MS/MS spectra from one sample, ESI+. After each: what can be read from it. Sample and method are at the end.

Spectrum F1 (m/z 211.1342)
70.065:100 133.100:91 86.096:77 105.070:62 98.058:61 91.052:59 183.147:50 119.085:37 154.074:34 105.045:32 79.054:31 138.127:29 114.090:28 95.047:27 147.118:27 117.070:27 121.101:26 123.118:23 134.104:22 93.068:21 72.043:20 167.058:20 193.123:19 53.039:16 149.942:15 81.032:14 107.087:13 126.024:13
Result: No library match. No formula scored well. Small ions: 147.118 C11H15+, 133.100 C10H13+, 121.101 C9H13+, 105.070 C8H9+, 79.054 C6H7+, 53.039 C4H5+. Retention time: 5.0 min.

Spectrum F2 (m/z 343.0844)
325.069:100[C18H13O6+ (loss of H2O)] 326.073:25 297.075:15[C17H13O5+ (loss of CH2O2)] 119.049:12[C8H7O+] 163.075:9[C10H11O2+] 163.038:9[C9H7O3+] 105.032:8[C7H5O+] 269.079:8[C16H13O4+ (loss of C2H2O3)] 203.035:7 221.043:7[C11H9O5+] 217.048:7[C12H9O4+] 327.079:7 167.060:6 141.069:6[C11H9+] 241.088:6 152.061:6 91.053:6[C7H7+] 135.042:5 145.027:5[C9H5O2+] 147.044:5[C9H7O2+] 67.053:5 157.063:5 165.070:4[C13H9+] 216.038:4 157.099:4 129.068:4 198.063:4 270.048:4
Result: C18H15O7+; most likely C18H14O7 as [M+H]+. No structure assigned. Retention time: 4.7 min.

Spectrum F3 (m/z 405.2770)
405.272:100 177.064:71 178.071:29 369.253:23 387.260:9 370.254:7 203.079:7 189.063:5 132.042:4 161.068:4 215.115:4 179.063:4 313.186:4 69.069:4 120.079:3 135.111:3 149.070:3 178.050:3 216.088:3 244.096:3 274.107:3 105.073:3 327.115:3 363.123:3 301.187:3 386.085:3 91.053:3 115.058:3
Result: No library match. No formula scored well. Precursor loses H2O to 387.260, 2 H2O to 369.253. Small ions: 69.069 C5H9+. Retention time: 4.3 min.

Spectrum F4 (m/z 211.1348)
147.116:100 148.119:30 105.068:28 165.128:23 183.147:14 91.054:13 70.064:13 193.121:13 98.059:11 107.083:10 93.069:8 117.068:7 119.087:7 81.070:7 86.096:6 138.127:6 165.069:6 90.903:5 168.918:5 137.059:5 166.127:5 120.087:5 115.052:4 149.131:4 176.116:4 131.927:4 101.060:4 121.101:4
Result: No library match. No formula scored well. Precursor loses H2O to 193.121, CH2O2 to 165.128, CH2O2 + H2O to 147.116. Small ions: 165.128 C11H17O+, 81.070 C6H9+. Retention time: 3.9 min.

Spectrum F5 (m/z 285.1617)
156.080:100[C11H10N+] 212.142:36[C15H18N+ (loss of C2H3NO2)] 157.085:14 120.080:10[C8H10N+] 115.055:10[C9H7+] 166.086:9[C9H12NO2+] 154.066:8 129.069:8[C10H9+] 155.062:7 142.064:7[C10H8N+] 198.128:6[C14H16N+ (loss of C3H5NO2)] 140.049:6[C10H6N+] 213.146:6 282.105:5 91.054:5[C7H7+] 85.100:5[C6H13+] 128.060:5 168.076:5 116.049:5[C8H6N+] 133.102:4 196.112:4 269.079:3 181.987:3 130.065:3
Result: Tentatively Penipaline A, CC(C)=CCc1cccc2c3c([nH]c12)CNC(C(=O)O)C3 (C17H20N2O2, [M+H]+). Retention time: 4.9 min.
Chance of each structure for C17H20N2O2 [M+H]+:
Penipaline A, CC(C)=CCc1cccc2c3c([nH]c12)CNC(C(=O)O)C3 (63%)
O=C(O)C1Cc2c([nH]c3ccccc23)C2(CCCCC2)N1 (5%)
something else (32%)

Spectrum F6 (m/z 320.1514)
137.096:100[C9H13O+] 178.048:63[C9H8NO3+] 302.140:38 121.029:19[C7H5O2+] 166.050:19[C8H8NO3+] 119.084:17 164.033:15[C8H6NO3+] 303.144:15 163.039:14[C9H7O3+] 176.072:12 149.023:12[C8H5O3+] 123.046:11 147.043:10[C9H7O2+] 284.127:10[C17H18NO3+ (loss of 2 H2O)] 151.040:10[C8H7O3+] 122.059:9[C7H8NO+] 192.061:9 227.072:9 203.985:8 113.096:8[C7H13O+] 138.101:7 109.104:7 204.072:6 124.047:6 261.162:6 130.068:6 162.054:6[C9H8NO2+] 291.916:6
Result: Best ion formula, uncertain: C17H22NO5+. Retention time: 4.1 min.

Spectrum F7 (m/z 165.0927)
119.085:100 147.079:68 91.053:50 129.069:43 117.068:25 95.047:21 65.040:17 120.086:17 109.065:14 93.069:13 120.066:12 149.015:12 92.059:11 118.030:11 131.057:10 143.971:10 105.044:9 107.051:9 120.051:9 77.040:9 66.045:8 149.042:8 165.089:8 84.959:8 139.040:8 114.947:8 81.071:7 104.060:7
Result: The ion is C10H13O2+. Retention time: 4.5 min.

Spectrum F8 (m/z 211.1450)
211.145:100[C11H19N2O2+ (precursor)] 70.065:60[C4H8N+] 98.060:40[C5H8NO+] 183.149:35[C10H19N2O+ (loss of CO)] 138.127:30[C9H16N+ (loss of C2H3NO2)] 86.097:25[C5H12N+] 155.155:25 154.072:22 153.126:19[C10H17O+ (loss of CH2N2O)] 105.069:19[C8H9+] 119.085:17[C9H11+ (loss of C2H8N2O2)] 127.087:13[C6H11N2O+ (loss of C5H8O)] 102.969:12 72.936:11 91.053:11[C7H7+] 84.959:10 93.071:10 108.912:9 153.063:8 80.974:8 155.973:8 129.069:8[C10H9+ (loss of CH10N2O2)] 136.036:8 156.028:8 109.089:7 137.109:7 151.099:7[C9H13NO+•] 69.069:7[C5H9+]
Result: [M+H]+ of C11H18N2O2; a weak lead is Cyclo(proline-leucine), CC(C)CC1NC(=O)C2CCCN2C1=O or something close to it. Class: Carboxylic acids and derivatives. Retention time: 4.7 min.
Chance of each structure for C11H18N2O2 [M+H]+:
Cyclo(proline-leucine), CC(C)CC1NC(=O)C2CCCN2C1=O (57%)
something else (43%)

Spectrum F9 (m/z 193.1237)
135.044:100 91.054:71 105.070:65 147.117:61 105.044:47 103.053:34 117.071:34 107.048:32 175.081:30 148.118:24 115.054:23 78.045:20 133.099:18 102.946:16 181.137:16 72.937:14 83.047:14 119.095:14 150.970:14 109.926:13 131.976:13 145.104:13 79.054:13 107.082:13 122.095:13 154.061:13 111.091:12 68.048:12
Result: C12H17O2+; most likely C12H16O2 as [M+H]+. No structure assigned. Retention time: 3.9 min.

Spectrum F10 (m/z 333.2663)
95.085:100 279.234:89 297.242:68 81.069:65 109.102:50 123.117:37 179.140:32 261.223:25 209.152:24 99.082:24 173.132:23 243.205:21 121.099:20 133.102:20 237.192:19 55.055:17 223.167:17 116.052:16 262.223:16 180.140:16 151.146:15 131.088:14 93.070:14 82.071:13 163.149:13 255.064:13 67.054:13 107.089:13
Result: C18H37O5+; most likely C18H36O5 as [M+H]+. No structure assigned. Retention time: 4.6 min.

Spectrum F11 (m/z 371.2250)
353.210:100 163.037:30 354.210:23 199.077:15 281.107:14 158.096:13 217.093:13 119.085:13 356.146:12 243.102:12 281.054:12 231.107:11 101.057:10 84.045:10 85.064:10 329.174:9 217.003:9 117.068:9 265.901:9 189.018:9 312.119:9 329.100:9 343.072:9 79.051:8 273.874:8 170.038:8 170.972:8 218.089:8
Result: The ion is C23H31O4+. Retention time: 4.3 min.

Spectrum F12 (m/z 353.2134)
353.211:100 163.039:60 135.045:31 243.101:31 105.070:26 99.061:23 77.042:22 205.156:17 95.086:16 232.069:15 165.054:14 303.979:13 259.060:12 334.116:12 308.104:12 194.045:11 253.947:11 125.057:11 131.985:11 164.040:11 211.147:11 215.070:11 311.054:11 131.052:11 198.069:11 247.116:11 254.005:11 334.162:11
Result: Best ion formula, uncertain: C23H29O3+. Some main peaks are unassigned, so the spectrum may be mixed. Retention time: 5.0 min.

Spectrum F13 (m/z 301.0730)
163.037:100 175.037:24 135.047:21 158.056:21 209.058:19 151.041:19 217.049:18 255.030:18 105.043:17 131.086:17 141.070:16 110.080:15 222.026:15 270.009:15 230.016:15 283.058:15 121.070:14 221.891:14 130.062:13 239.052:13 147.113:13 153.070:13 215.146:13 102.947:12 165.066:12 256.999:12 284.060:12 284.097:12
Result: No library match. No formula scored well. Precursor loses H2O to 283.058. Small ions: 141.070 C11H9+, 131.086 C10H11+. Retention time: 4.0 min.

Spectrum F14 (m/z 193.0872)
175.074:100 135.043:75[C8H7O2+ (loss of C3H6O)] 147.079:68[C10H11O+ (loss of CH2O2)] 131.048:32[C9H7O+ (loss of C2H6O2)] 107.048:25 115.055:23[C9H7+ (loss of C2H6O3)] 91.053:20[C7H7+] 105.042:16 113.963:16 176.074:15 102.046:13[C8H6+•] 103.053:12 132.057:11[C9H8O+•] 55.934:11 79.051:11 133.068:11 105.069:10[C8H9+ (loss of C3H4O3)] 123.114:9 193.084:9[C11H13O3+ (precursor)] 153.054:9[C8H9O3+ (loss of C3H4)] 104.067:9 131.971:9 89.038:8[C7H5+] 111.021:8 166.988:8 65.038:8[C5H5+] 118.039:8 68.997:8[C3HO2+]
Result: The ion is C11H13O3+. Retention time: 3.7 min.
Chance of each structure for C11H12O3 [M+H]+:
Dehydrozingerone, COc1cc(C=CC(C)=O)ccc1O (24%)
8-methoxy-3-methyl-3,4-dihydro-1H-2-benzopyran-1-one, COc1cccc2c1C(=O)OC(C)C2 (3%)
something else (73%)

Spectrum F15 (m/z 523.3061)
273.145:100[C15H22NaO3+] 274.149:14 314.174:11[C16H26O6+•] 291.158:3
Result: Best ion formula, uncertain: C30H44NaO6+. Retention time: 4.1 min.

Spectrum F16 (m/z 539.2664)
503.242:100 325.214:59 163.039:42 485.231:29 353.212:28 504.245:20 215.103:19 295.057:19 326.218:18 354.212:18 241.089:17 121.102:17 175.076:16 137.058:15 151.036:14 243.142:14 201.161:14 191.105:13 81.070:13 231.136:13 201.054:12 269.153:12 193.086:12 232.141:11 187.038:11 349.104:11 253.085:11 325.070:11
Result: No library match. No formula scored well. Small ions: 121.102 C9H13+, 81.070 C6H9+. Retention time: 4.7 min.

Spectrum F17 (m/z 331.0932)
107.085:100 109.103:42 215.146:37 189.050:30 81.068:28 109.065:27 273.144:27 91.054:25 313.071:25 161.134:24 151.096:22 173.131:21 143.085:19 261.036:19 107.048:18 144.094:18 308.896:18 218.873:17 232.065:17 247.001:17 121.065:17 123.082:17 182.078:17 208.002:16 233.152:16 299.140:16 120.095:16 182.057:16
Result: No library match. No formula scored well. Small ions: 143.085 C11H11+, 107.085 C8H11+, 91.054 C7H7+. Commonly read as 91.054 (benzyl or tropylium), though other structures fit. Retention time: 4.3 min.

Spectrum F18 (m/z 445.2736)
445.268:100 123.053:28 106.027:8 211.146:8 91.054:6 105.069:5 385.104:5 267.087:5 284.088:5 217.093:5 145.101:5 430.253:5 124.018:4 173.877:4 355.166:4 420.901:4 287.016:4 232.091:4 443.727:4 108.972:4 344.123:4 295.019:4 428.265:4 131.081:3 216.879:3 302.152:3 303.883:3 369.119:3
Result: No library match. No formula scored well. Small ions: 145.101 C11H13+, 131.081 C5H11N2O2+, 91.054 C7H7+. Commonly read as 91.054 (benzyl or tropylium), though other structures fit. Retention time: 4.6 min.

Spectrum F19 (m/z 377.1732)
181.133:100[C10H17N2O+] 151.038:48[C8H7O3+] 209.126:42 359.156:20 153.140:18 86.096:16[C5H12N+] 189.054:15[C11H9O3+] 163.038:13[C9H7O3+] 259.056:11 68.050:10[C4H6N+] 70.067:9 103.058:9 69.054:7 129.051:7 285.037:7 335.977:7 105.067:7 210.133:7 84.959:6 179.139:6[C7H19N2O3+] 183.114:6[C9H15N2O2+] 131.001:6 161.055:6[C5H9N2O4+] 168.090:6 267.090:6 205.032:6 96.080:6[C6H10N+] 163.123:6[C10H15N2+]
Result: Best ion formula, uncertain: C19H25N2O6+. Retention time: 3.9 min.
Chance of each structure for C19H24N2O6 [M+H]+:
COc1ccc(C(=O)N2CCC3(CCC(=O)N(CC(=O)O)C3)CC2)c(O)c1 (10%)
something else (90%)

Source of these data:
Source: Stachybotrys
MS platform: Xevo G2 Q-Tof
Dataset: Stachybotrys at
